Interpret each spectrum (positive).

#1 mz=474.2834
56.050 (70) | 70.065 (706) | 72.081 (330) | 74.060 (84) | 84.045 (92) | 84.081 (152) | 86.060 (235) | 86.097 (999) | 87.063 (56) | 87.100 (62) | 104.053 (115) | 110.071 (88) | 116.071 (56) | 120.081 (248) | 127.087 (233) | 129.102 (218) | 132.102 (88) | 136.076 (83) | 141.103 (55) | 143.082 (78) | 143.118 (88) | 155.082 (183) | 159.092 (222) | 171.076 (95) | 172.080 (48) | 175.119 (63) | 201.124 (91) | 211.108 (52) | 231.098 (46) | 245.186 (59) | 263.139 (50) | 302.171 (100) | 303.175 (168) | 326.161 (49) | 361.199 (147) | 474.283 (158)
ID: Ion formula probably C21H38N5O7+. The selected precursor is its M+2 isotope peak. Retention 2.7 min.

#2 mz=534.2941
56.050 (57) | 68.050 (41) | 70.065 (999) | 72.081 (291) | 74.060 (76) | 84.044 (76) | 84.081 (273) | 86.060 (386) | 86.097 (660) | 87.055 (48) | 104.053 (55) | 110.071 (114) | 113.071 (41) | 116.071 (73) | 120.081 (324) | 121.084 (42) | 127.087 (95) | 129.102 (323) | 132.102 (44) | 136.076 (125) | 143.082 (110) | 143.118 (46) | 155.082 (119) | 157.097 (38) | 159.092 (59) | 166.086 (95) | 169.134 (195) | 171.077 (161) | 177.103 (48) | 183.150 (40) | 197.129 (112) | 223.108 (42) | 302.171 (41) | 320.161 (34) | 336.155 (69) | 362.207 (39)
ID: Ion C26H40N5O7+, likely [M+H]+ of C26H39N5O7; structure open. This scan alone may not settle the call. Retention 2.7 min.
Ranked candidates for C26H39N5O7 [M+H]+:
- CC(C)C(NC(=O)C(NC(=O)C1CCCN1C(=O)C(Cc1ccc(O)cc1)NC(=O)CN)C(C)C)C(=O)O (in silico): 0.15
- none of these: 0.85
Peak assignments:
- m/z 56.050 C3H6N+
- m/z 68.050 C4H6N+
- m/z 70.065 C4H8N+
- m/z 72.081 C4H10N+
- m/z 74.060 C3H8NO+
- m/z 84.044 C4H6NO+
- m/z 84.081 C5H10N+
- m/z 86.060 C4H8NO+
- m/z 86.097 C5H12N+
- m/z 87.055 C3H7N2O+
- m/z 110.071 C5H8N3+
- m/z 113.071 C5H9N2O+
- m/z 116.071 C5H10NO2+
- m/z 120.081 C8H10N+
- m/z 127.087 C6H11N2O+
- m/z 129.102 C6H13N2O+
- m/z 132.102 C6H14NO2+
- m/z 136.076 C8H10NO+
- m/z 143.082 C6H11N2O2+
- m/z 143.118 C7H15N2O+
- m/z 155.082 C7H11N2O2+
- m/z 159.092 C10H11N2+
- m/z 166.086 C9H12NO2+
- m/z 169.134 C9H17N2O+
- m/z 171.077 C7H11N2O3+
- m/z 177.103 C10H13N2O+
- m/z 183.150 C10H19N2O+
- m/z 197.129 C10H17N2O2+
- m/z 223.108 C11H15N2O3+
- m/z 302.171 C13H24N3O5+
- m/z 336.155 C16H22N3O5+

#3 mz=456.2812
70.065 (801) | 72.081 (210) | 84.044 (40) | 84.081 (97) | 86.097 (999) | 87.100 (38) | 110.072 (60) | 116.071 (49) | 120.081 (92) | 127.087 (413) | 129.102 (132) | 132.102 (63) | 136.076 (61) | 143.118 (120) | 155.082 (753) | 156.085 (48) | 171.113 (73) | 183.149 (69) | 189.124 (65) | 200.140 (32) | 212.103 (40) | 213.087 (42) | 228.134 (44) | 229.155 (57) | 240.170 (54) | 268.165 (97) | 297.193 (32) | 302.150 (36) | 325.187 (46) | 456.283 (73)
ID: Ion C21H38N5O6+, likely [M+H]+ of C21H37N5O6; structure open. Retention 2.7 min.
Peak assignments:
- m/z 70.065 C4H8N+
- m/z 72.081 C4H10N+
- m/z 84.044 C4H6NO+
- m/z 84.081 C5H10N+
- m/z 86.097 C5H12N+
- m/z 110.072 C5H8N3+
- m/z 116.071 C5H10NO2+
- m/z 120.081 C8H10N+
- m/z 127.087 C6H11N2O+
- m/z 129.102 C6H13N2O+
- m/z 132.102 C6H14NO2+
- m/z 136.076 C8H10NO+
- m/z 143.118 C7H15N2O+
- m/z 155.082 C7H11N2O2+
- m/z 171.113 C8H15N2O2+
- m/z 183.149 C10H19N2O+
- m/z 189.124 C8H17N2O3+
- m/z 212.103 C9H14N3O3+
- m/z 213.087 C9H13N2O4+
- m/z 228.134 C10H18N3O3+
- m/z 229.155 C11H21N2O3+
- m/z 240.170 C12H22N3O2+
- m/z 268.165 C13H22N3O3+
- m/z 325.187 C15H25N4O4+
- m/z 456.283 C21H38N5O6+ (precursor)

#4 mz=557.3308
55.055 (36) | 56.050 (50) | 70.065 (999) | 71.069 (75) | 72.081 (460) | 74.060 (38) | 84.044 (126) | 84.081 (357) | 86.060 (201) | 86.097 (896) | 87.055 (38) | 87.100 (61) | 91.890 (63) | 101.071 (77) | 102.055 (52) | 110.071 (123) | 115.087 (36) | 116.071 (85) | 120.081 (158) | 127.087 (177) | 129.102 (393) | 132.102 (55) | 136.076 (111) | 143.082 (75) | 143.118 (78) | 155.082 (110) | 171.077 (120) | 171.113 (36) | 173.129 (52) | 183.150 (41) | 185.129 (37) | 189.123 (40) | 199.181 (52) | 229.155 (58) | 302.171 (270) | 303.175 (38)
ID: Ion formula probably C25H45N6O8+. This scan alone may not settle the call. Retention 2.7 min.
Peak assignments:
- m/z 56.050 C3H6N+
- m/z 70.065 C4H8N+
- m/z 72.081 C4H10N+
- m/z 84.044 C4H6NO+
- m/z 84.081 C5H10N+
- m/z 86.060 C4H8NO+
- m/z 86.097 C5H12N+
- m/z 101.071 C4H9N2O+
- m/z 102.055 C4H8NO2+
- m/z 110.071 C5H8N3+
- m/z 116.071 C5H10NO2+
- m/z 120.081 C8H10N+
- m/z 127.087 C6H11N2O+
- m/z 129.102 C6H13N2O+
- m/z 132.102 C6H14NO2+
- m/z 136.076 C8H10NO+
- m/z 143.082 C6H11N2O2+
- m/z 143.118 C7H15N2O+
- m/z 155.082 C7H11N2O2+
- m/z 171.077 C7H11N2O3+
- m/z 173.129 C8H17N2O2+
- m/z 183.150 C10H19N2O+
- m/z 199.181 C11H23N2O+
- m/z 229.155 C11H21N2O3+
- m/z 302.171 C13H24N3O5+

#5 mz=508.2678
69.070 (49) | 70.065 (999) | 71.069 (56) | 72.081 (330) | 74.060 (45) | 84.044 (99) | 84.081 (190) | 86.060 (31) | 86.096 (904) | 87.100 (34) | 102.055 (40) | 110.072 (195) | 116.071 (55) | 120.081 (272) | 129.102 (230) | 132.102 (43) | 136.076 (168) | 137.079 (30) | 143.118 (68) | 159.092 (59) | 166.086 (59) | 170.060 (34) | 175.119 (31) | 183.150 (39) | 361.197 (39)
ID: Low-mass fragments fit 159.092 C10H11N2+, 143.118 C7H15N2O+, 136.076 C8H10NO+, 129.102 C6H13N2O+, 120.081 C8H10N+, 116.071 C5H10NO2+, 86.096 C5H12N+, 84.081 C5H10N+, 84.044 C4H6NO+, 72.081 C4H10N+, 70.065 C4H8N+. Commonly read as 136.076 (tyrosine immonium), 120.081 (phenylalanine immonium), 86.096 (leucine or isoleucine immonium), though other structures fit. Retention 2.7 min.

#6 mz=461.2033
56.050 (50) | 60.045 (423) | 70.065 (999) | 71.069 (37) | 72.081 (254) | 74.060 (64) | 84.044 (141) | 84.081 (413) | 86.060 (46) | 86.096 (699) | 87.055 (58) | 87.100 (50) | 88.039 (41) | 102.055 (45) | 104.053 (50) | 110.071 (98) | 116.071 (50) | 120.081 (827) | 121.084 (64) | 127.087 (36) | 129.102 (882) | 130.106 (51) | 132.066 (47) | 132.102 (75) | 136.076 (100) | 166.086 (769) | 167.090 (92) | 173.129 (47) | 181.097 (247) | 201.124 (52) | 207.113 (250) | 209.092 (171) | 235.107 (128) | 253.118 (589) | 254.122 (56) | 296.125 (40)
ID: Ion C22H29N4O7+, likely [M+H]+ of C22H28N4O7; structure open. Retention 2.7 min.
Peak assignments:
- m/z 56.050 C3H6N+
- m/z 60.045 C2H6NO+
- m/z 70.065 C4H8N+
- m/z 72.081 C4H10N+
- m/z 74.060 C3H8NO+
- m/z 84.044 C4H6NO+
- m/z 84.081 C5H10N+
- m/z 86.060 C4H8NO+
- m/z 86.096 C5H12N+
- m/z 87.055 C3H7N2O+
- m/z 88.039 C3H6NO2+
- m/z 102.055 C4H8NO2+
- m/z 110.071 C5H8N3+
- m/z 116.071 C5H10NO2+
- m/z 120.081 C8H10N+
- m/z 129.102 C6H13N2O+
- m/z 132.066 C5H10NO3+
- m/z 132.102 C6H14NO2+
- m/z 136.076 C8H10NO+
- m/z 166.086 C9H12NO2+
- m/z 173.129 C8H17N2O2+
- m/z 181.097 C9H13N2O2+
- m/z 201.124 C9H17N2O3+
- m/z 207.113 C11H15N2O2+
- m/z 209.092 C10H13N2O3+
- m/z 235.107 C12H15N2O3+
- m/z 253.118 C12H17N2O4+

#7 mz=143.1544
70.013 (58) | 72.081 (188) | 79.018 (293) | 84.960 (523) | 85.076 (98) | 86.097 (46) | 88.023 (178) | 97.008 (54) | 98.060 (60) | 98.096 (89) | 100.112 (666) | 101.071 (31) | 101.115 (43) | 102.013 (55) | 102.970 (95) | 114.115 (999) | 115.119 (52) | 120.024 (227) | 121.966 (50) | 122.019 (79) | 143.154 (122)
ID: Ion C8H19N2+, likely [M+H]+ of C8H18N2; structure open. Retention 2.8 min.
Peak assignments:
- m/z 72.081 C4H10N+ (loss of C4H9N)
- m/z 85.076 C4H9N2+ (loss of C4H10)
- m/z 86.097 C5H12N+ (loss of C3H7N)
- m/z 98.096 C6H12N+ (loss of C2H7N)
- m/z 100.112 C6H14N+ (loss of C2H5N)
- m/z 143.154 C8H19N2+ (precursor)

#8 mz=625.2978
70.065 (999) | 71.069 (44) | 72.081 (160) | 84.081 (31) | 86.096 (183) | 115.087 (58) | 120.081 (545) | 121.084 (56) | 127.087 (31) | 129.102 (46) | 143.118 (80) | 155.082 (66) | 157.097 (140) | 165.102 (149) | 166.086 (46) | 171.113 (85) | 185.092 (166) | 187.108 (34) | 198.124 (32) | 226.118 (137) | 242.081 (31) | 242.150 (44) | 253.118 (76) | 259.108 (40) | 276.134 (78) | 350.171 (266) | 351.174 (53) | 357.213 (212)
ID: Tentatively NC(=O)CCC(NC(=O)C(N)Cc1ccccc1)C(=O)N1CCCC1C(=O)NC(CO)C(=O)NC(Cc1ccccc1)C(=O)O or a related isomer (C31H40N6O8, [M+H]+). Likely class: Carboxylic acids and derivatives. Retention 2.8 min.
Ranked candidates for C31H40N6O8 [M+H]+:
- NC(=O)CCC(NC(=O)C(N)Cc1ccccc1)C(=O)N1CCCC1C(=O)NC(CO)C(=O)NC(Cc1ccccc1)C(=O)O: 0.58
- none of these: 0.42
Peak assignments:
- m/z 70.065 C4H8N+
- m/z 72.081 C4H10N+
- m/z 86.096 C5H12N+
- m/z 115.087 C5H11N2O+
- m/z 120.081 C8H10N+
- m/z 129.102 C6H13N2O+
- m/z 143.118 C7H15N2O+
- m/z 155.082 C7H11N2O2+
- m/z 157.097 C7H13N2O2+
- m/z 165.102 C9H13N2O+
- m/z 166.086 C9H12NO2+
- m/z 171.113 C8H15N2O2+
- m/z 185.092 C8H13N2O3+
- m/z 226.118 C10H16N3O3+
- m/z 242.150 C11H20N3O3+
- m/z 253.118 C12H17N2O4+
- m/z 276.134 C14H18N3O3+
- m/z 350.171 C17H24N3O5+
- m/z 357.213 C16H29N4O5+

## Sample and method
Organism: Clostridium perfringes
MS platform: Q Exactive
Preparation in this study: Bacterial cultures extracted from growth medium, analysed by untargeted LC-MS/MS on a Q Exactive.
Sample metadata: strain: G000013285 | Clostridium perfringens ATCC 13124; treatment: no bile acids (control); time: 72 h; material: bacterial culture
Data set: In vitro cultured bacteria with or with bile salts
